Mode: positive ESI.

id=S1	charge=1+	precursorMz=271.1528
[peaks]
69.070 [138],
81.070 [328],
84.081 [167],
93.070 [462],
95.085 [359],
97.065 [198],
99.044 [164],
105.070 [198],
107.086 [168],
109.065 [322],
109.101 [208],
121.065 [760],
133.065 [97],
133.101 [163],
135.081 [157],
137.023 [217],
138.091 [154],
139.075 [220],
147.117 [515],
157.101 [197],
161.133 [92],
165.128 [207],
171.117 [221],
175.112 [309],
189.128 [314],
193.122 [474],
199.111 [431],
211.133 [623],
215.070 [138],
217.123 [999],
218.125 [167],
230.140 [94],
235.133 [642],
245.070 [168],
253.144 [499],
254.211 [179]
Losses from the precursor: H2O to 253.144, C2H4O2 to 211.133, C6H10O5 to 109.101. By mass alone: 171.117 C13H15+, 165.128 C11H17O+, 161.133 C12H17+, 157.101 C12H13+, 147.117 C11H15+, 135.081 C9H11O+, 133.101 C10H13+, 121.065 C8H9O+, 109.101 C8H13+, 109.065 C7H9O+, 107.086 C8H11+, 105.070 C8H9+, 95.085 C7H11+, 93.070 C7H9+, 84.081 C5H10N+, 81.070 C6H9+, 69.070 C5H9+. Possible markers: 84.081 (lysine or pipecolate immonium). No formula scored well. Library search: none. Observed at 164 s.

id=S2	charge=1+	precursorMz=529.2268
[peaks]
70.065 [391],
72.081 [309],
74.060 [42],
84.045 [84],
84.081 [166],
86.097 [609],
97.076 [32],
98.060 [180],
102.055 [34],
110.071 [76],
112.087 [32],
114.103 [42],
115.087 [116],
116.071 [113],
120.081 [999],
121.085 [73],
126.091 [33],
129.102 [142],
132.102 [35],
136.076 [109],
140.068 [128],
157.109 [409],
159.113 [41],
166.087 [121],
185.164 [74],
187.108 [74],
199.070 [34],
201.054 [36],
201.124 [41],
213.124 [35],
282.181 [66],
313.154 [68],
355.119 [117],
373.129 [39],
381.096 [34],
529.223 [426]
Tentative composition C21H33N6O10+. This spectrum alone may not be enough to confirm it. Observed at 162 s.
Candidates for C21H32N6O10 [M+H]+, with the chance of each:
- CC(=O)NC(C)C(=O)NC(CC(=O)O)C(=O)N1CCCC1C(=O)NCC(=O)NC(CCC(N)=O)C(=O)O (in silico), p=0.12
- not listed, p=0.88
Fragment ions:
- 529.223 = C21H33N6O10+ precursor
- 313.154 = C18H21N2O3+
- 282.181 = C14H24N3O3+
- 201.124 = C9H17N2O3+
- 187.108 = C8H15N2O3+
- 185.164 = C10H21N2O+
- 166.087 = C9H12NO2+
- 157.109 = C6H13N4O+
- 136.076 = C8H10NO+
- 129.102 = C6H13N2O+
- 120.081 = C8H10N+
- 116.071 = C5H10NO2+
- 115.087 = C5H11N2O+
- 114.103 = C5H12N3+
- 110.071 = C5H8N3+
- 98.060 = C5H8NO+
- 86.097 = C5H12N+
- 84.081 = C5H10N+
- 84.045 = C4H6NO+
- 74.060 = C3H8NO+
- 72.081 = C4H10N+
- 70.065 = C4H8N+

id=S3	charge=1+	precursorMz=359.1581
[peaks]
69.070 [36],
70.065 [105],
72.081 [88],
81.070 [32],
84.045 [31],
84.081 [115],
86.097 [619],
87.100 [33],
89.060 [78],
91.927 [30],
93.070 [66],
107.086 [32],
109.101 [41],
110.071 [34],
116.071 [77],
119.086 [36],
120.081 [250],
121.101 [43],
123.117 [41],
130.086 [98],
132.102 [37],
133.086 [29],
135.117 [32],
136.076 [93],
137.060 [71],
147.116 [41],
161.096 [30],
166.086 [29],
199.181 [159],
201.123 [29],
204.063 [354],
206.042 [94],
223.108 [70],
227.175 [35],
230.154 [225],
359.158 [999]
C17H24N2NaO5+; most likely C17H24N2O5 as [M+Na]+. No structure assigned. This scan alone may not settle the call. Observed at 160 s.
Fragment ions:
- 359.158 = C17H24N2NaO5+ precursor
- 230.154 = C15H20NO+
- 223.108 = C11H15N2O3+
- 206.042 = C8H9NNaO4+
- 204.063 = C9H11NNaO3+
- 201.123 = C9H17N2O3+
- 166.086 = C9H12NO2+
- 161.096 = C11H13O+
- 147.116 = C11H15+
- 137.060 = C8H9O2+
- 136.076 = C8H10NO+
- 135.117 = C10H15+
- 132.102 = C6H14NO2+
- 130.086 = C6H12NO2+
- 123.117 = C9H15+
- 121.101 = C9H13+
- 120.081 = C8H10N+
- 119.086 = C9H11+
- 116.071 = C5H10NO2+
- 109.101 = C8H13+
- 107.086 = C8H11+
- 93.070 = C7H9+
- 86.097 = C5H12N+
- 84.081 = C5H10N+
- 84.045 = C4H6NO+
- 81.070 = C6H9+
- 72.081 = C4H10N+
- 70.065 = C4H8N+
- 69.070 = C5H9+

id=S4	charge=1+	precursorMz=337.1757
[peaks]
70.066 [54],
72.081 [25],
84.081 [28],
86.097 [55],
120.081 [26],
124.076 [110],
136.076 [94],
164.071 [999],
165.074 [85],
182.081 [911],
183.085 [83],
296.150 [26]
C17H25N2O5+; most likely C17H24N2O5 as [M+H]+. No structure assigned. This scan alone may not settle the call. Observed at 160 s.
Fragment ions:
- 182.081 = C9H12NO3+
- 164.071 = C9H10NO2+
- 136.076 = C8H10NO+
- 124.076 = C7H10NO+
- 86.097 = C5H12N+
- 70.066 = C4H8N+

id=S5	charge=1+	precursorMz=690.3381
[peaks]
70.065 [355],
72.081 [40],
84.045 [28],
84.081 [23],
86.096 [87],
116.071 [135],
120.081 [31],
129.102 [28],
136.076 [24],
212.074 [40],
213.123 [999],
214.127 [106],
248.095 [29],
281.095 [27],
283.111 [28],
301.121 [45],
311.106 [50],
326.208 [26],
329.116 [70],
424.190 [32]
C30H52N5O11S+; most likely C30H51N5O11S as [M+H]+. No structure assigned. Observed at 157 s.
Candidates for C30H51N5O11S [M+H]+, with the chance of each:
- CSCCC(NCC(=O)C(O)C(O)C(O)CO)C(=O)NC(C)C(=O)NC(CC(C)C)C(=O)N1CCCC1C(=O)N1CCCC1C(=O)O (in silico), p=0.20
- not listed, p=0.80
Fragment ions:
- 213.123 = C10H17N2O3+
- 116.071 = C5H10NO2+
- 86.096 = C5H12N+
- 72.081 = C4H10N+
- 70.065 = C4H8N+

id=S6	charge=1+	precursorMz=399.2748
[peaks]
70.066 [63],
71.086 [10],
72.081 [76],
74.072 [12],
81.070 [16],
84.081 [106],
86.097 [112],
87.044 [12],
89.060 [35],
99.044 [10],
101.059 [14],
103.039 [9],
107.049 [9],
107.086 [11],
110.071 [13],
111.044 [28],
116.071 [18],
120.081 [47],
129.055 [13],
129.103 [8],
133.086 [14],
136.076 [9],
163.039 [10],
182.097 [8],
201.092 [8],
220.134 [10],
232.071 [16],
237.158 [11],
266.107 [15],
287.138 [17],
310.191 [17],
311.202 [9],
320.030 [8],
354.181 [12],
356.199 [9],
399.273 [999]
By mass alone: 136.076 C8H10NO+, 129.103 C6H13N2O+, 120.081 C8H10N+, 116.071 C5H10NO2+, 107.086 C8H11+, 103.039 C4H7O3+, 99.044 C5H7O2+, 89.060 C4H9O2+, 87.044 C4H7O2+, 86.097 C5H12N+, 84.081 C5H10N+, 81.070 C6H9+, 74.072 C2H8N3+, 72.081 C4H10N+, 71.086 C5H11+, 70.066 C4H8N+. Possible markers: 120.081 (phenylalanine immonium), 89.060 (polyethylene glycol unit), 86.097 (leucine or isoleucine immonium). No formula scored well. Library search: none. Observed at 163 s.

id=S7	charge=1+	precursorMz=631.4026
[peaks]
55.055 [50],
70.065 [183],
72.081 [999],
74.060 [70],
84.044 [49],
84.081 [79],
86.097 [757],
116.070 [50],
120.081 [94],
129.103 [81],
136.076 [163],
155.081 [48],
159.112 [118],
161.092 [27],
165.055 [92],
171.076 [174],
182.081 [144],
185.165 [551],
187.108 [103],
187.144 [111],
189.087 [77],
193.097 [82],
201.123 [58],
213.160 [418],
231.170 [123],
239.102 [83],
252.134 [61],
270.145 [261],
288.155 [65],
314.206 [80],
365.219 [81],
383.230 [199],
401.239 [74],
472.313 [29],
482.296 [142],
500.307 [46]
Tentatively CC(C)CC(N)C(=O)NC(C(=O)NC(C(=O)NC(C(=O)NC(CO)C(=O)NC(CC(C)C)C(=O)O)C(C)C)C(C)O)C(C)C or a related isomer (C29H54N6O9, [M+H]+). Observed at 159 s.
Fragment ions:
- 500.307 = C23H42N5O7+
- 482.296 = C23H40N5O6+
- 401.239 = C18H33N4O6+
- 383.230 = C18H31N4O5+
- 288.155 = C12H22N3O5+
- 270.145 = C12H20N3O4+
- 252.134 = C12H18N3O3+
- 239.102 = C11H15N2O4+
- 231.170 = C11H23N2O3+
- 213.160 = C11H21N2O2+
- 201.123 = C9H17N2O3+
- 193.097 = C10H13N2O2+
- 189.087 = C7H13N2O4+
- 187.144 = C9H19N2O2+
- 187.108 = C8H15N2O3+
- 185.165 = C10H21N2O+
- 182.081 = C9H12NO3+
- 171.076 = C7H11N2O3+
- 165.055 = C9H9O3+
- 159.112 = C7H15N2O2+
- 155.081 = C7H11N2O2+
- 136.076 = C8H10NO+
- 129.103 = C6H13N2O+
- 120.081 = C8H10N+
- 116.070 = C5H10NO2+
- 86.097 = C5H12N+
- 84.081 = C5H10N+
- 84.044 = C4H6NO+
- 74.060 = C3H8NO+
- 72.081 = C4H10N+
- 70.065 = C4H8N+
- 55.055 = C4H7+

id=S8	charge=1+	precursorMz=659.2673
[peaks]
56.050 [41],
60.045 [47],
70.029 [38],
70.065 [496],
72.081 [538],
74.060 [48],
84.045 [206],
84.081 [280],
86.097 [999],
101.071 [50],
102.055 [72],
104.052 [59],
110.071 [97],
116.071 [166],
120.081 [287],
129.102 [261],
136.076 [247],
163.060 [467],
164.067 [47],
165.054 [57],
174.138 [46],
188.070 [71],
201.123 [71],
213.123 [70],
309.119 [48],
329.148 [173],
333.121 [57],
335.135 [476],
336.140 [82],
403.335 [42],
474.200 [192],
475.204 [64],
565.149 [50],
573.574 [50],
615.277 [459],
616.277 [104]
Losses from the precursor: CO2 to 615.277. By mass alone: 120.081 C8H10N+, 116.071 C5H10NO2+, 110.071 C5H8N3+, 102.055 C4H8NO2+, 101.071 C4H9N2O+, 86.097 C5H12N+, 84.081 C5H10N+, 84.045 C4H6NO+, 72.081 C4H10N+, 70.065 C4H8N+. Possible markers: 120.081 (phenylalanine immonium), 86.097 (leucine or isoleucine immonium), 84.081 (lysine or pipecolate immonium). No formula scored well. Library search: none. Observed at 158 s.

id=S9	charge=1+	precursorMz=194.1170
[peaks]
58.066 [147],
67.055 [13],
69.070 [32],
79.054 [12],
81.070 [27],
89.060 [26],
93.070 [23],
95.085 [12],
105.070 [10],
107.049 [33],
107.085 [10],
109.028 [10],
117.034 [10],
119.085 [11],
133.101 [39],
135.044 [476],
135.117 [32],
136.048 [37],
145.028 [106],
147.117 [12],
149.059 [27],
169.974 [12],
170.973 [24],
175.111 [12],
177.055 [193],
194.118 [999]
Tentative composition C11H16NO2+. Observed at 159 s.
Candidates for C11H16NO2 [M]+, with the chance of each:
- (4-carboxyphenyl)methyl-trimethylazanium, C[N+](C)(C)Cc1ccc(C(=O)O)cc1, p=0.16
- not listed, p=0.84
Fragment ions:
- 194.118 = C11H16NO2+ precursor
- 149.059 = C9H9O2+
- 135.117 = C10H15+
- 135.044 = C8H7O2+
- 133.101 = C10H13+
- 107.049 = C7H7O+
- 93.070 = C7H9+
- 81.070 = C6H9+
- 69.070 = C5H9+
- 58.066 = C3H8N+

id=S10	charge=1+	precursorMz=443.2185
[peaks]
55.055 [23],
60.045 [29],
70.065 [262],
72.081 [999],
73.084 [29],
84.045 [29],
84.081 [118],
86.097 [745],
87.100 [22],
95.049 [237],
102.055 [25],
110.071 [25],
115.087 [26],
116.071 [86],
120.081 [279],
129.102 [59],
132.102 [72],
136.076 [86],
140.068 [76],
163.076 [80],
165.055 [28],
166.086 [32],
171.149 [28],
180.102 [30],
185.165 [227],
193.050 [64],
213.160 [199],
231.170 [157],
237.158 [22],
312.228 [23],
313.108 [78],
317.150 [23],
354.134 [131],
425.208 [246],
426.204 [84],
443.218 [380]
Tentative composition C24H31N2O6+. Observed at 161 s.
Fragment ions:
- 443.218 = C24H31N2O6+ precursor
- 425.208 = C24H29N2O5+
- 354.134 = C20H20NO5+
- 313.108 = C18H17O5+
- 231.170 = C11H23N2O3+
- 213.160 = C11H21N2O2+
- 193.050 = C10H9O4+
- 185.165 = C10H21N2O+
- 163.076 = C10H11O2+
- 136.076 = C8H10NO+
- 132.102 = C6H14NO2+
- 129.102 = C6H13N2O+
- 120.081 = C8H10N+
- 116.071 = C5H10NO2+
- 95.049 = C6H7O+
- 86.097 = C5H12N+
- 84.081 = C5H10N+
- 72.081 = C4H10N+
- 70.065 = C4H8N+

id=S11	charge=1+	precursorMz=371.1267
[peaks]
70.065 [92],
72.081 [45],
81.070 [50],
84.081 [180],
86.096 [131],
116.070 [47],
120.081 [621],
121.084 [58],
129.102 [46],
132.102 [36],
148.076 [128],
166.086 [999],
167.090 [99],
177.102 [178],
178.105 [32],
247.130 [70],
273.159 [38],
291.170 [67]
By mass alone: 120.081 C8H10N+, 86.096 C5H12N+, 84.081 C5H10N+, 70.065 C4H8N+. Possible markers: 120.081 (phenylalanine immonium), 84.081 (lysine or pipecolate immonium). Ranked ion formulas (unconfirmed): C19H20ClN4O2+, score 0.50. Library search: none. Observed at 159 s.

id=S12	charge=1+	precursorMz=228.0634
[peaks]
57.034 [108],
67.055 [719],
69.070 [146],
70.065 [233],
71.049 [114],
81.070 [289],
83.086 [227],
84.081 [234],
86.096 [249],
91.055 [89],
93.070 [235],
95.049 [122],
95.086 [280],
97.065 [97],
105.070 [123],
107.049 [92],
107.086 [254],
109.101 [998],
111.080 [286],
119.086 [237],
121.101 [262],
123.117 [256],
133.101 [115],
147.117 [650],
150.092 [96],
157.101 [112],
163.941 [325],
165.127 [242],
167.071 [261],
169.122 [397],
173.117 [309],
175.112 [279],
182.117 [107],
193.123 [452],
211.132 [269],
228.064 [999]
Composition C11H11NNaO3+; not identified further. This ion alone may not settle the call. Observed at 164 s.

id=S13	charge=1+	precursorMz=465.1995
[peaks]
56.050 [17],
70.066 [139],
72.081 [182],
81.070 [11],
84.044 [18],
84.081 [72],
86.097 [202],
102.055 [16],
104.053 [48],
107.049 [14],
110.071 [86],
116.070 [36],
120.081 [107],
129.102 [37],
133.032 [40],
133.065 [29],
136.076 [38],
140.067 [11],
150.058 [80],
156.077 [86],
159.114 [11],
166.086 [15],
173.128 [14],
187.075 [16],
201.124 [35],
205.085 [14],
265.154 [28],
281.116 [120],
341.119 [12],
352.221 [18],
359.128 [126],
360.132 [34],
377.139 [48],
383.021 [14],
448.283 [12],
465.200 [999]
Tentative composition C24H30N2NaO6+. This ion alone may not settle the call. Observed at 161 s.
Fragment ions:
- 465.200 = C24H30N2NaO6+ precursor
- 377.139 = C23H21O5+
- 359.128 = C23H19O4+
- 341.119 = C23H17O3+
- 281.116 = C18H17O3+
- 265.154 = C14H21N2O3+
- 205.085 = C12H13O3+
- 187.075 = C12H11O2+
- 173.128 = C8H17N2O2+
- 166.086 = C9H12NO2+
- 140.067 = C5H11NNaO2+
- 136.076 = C8H10NO+
- 133.065 = C9H9O+
- 129.102 = C6H13N2O+
- 120.081 = C8H10N+
- 116.070 = C5H10NO2+
- 107.049 = C7H7O+
- 102.055 = C4H8NO2+
- 86.097 = C5H12N+
- 84.081 = C5H10N+
- 84.044 = C4H6NO+
- 81.070 = C6H9+
- 72.081 = C4H10N+
- 70.066 = C4H8N+
- 56.050 = C3H6N+

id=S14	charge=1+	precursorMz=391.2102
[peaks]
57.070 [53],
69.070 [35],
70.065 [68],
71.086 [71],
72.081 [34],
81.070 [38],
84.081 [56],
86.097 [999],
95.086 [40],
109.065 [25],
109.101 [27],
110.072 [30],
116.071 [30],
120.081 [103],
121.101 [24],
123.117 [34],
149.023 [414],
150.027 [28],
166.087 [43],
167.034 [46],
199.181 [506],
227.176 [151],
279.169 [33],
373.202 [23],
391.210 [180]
By mass alone: 120.081 C8H10N+, 86.097 C5H12N+, 84.081 C5H10N+, 71.086 C5H11+, 70.065 C4H8N+, 57.070 C4H9+. Possible markers: 86.097 (leucine or isoleucine immonium). No formula scored well. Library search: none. Observed at 163 s.

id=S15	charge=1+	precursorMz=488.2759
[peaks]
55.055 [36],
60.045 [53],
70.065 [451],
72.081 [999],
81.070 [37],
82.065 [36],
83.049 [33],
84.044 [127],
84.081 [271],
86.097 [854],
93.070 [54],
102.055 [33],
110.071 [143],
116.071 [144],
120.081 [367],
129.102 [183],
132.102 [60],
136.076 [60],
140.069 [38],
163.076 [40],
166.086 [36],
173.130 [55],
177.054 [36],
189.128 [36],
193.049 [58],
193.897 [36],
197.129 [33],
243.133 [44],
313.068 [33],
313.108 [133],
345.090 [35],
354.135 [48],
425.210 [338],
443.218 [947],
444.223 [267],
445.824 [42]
Losses from the precursor: C2H7N to 443.218. By mass alone: 136.076 C8H10NO+, 132.102 C6H14NO2+, 120.081 C8H10N+, 116.071 C5H10NO2+, 93.070 C7H9+, 86.097 C5H12N+, 84.081 C5H10N+, 84.044 C4H6NO+, 72.081 C4H10N+, 70.065 C4H8N+, 60.045 C2H6NO+. Possible markers: 120.081 (phenylalanine immonium), 86.097 (leucine or isoleucine immonium), 84.081 (lysine or pipecolate immonium). No formula scored well. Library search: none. Observed at 162 s.

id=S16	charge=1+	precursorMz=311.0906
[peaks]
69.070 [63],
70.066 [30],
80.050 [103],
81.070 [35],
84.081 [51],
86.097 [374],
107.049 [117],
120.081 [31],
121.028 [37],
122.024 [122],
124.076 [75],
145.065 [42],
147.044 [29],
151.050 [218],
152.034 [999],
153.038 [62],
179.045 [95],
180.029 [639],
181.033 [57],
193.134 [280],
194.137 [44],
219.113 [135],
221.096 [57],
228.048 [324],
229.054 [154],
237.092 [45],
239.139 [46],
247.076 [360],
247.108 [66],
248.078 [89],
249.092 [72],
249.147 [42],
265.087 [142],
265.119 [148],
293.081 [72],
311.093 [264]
Reads as calcium adduct ion (CaC12H19N2O5+). Observed at 162 s.

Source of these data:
Species: Mus musculus
Mass spectrometer: Q Exactive
Study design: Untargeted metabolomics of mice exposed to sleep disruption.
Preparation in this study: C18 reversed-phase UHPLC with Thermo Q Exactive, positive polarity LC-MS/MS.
Strain: C57BL/6N
Method: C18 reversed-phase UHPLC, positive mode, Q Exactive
Treatment: sleep disruption (group not specified)
Dataset: ONR MouseStudy
Tags: Sleep disruption
